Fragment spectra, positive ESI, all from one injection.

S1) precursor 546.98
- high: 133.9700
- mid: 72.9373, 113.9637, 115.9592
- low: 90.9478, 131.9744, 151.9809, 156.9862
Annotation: Likely inorganic or metal-containing ion. Confidence 0.65. RT 141 s.

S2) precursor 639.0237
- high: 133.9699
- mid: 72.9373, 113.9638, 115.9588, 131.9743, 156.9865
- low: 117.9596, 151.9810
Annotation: Likely inorganic or metal-containing ion. Confidence 0.65. RT 143 s.

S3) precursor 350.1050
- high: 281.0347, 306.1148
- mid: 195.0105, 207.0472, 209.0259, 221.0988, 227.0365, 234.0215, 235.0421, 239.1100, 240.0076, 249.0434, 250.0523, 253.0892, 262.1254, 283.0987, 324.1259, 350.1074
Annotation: No annotation. RT 140 s.

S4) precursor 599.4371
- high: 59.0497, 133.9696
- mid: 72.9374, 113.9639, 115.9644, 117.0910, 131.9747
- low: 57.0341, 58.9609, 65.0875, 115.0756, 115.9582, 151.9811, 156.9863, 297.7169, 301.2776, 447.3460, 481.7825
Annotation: Low-mass fragments fit 117.0910 C6H13O2+, 59.0497 C3H7O+, 57.0341 C3H5O+. RT 143 s.

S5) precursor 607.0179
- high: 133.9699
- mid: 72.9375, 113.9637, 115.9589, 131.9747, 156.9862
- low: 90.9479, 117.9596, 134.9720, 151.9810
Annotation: Likely inorganic or metal-containing ion. Confidence 0.65. RT 142 s.

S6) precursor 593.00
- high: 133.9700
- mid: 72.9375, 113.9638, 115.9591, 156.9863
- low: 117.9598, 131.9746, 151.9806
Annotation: Likely inorganic or metal-containing ion. Confidence 0.65. RT 141 s.

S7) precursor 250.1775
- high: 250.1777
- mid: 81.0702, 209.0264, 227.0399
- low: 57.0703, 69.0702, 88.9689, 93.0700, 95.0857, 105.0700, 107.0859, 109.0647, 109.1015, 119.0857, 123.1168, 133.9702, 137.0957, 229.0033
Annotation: Low-mass fragments fit 123.1168 C9H15+, 109.1015 C8H13+, 95.0857 C7H11+, 81.0702 C6H9+, 69.0702 C5H9+, 57.0703 C4H9+. RT 139 s.

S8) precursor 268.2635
- high: 268.2638
- mid: 57.0704, 69.0703, 81.0702, 83.0858, 95.0855
- low: 55.0547, 67.0545, 71.0860, 79.0549, 85.1014, 97.1013, 99.0807, 109.1015, 121.1016, 123.1167, 220.8840, 249.1866
Annotation: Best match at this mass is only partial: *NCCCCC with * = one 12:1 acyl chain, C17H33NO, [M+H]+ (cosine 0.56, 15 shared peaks). Low-mass fragments fit 123.1167 C9H15+, 109.1015 C8H13+, 99.0807 C6H11O+, 97.1013 C7H13+, 95.0855 C7H11+, 85.1014 C6H13+, 83.0858 C6H11+, 81.0702 C6H9+, 71.0860 C5H11+, 69.0703 C5H9+, 67.0545 C5H7+, 57.0704 C4H9+, 55.0547 C4H7+. RT 144 s.

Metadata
MS platform: Q Exactive
Method: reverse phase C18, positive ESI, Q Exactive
Run type: blank
Dataset: ABX 3D Mouse Plates 1-16
